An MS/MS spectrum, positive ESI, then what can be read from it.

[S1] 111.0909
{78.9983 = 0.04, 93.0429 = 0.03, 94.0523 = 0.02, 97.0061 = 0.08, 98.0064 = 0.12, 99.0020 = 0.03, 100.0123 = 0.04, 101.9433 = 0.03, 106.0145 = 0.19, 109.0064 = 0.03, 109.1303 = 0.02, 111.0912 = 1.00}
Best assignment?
Best ion formula, uncertain: C6H11N2+. Retention 569 s.

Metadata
Species named by the depositors: Escherichia coli
MS platform: maXis 4G
Extract: solid-phase extraction, methanol eluate
Medium: tryptic soy broth
Material: culture supernatant
Project: AMG Bloom Attack
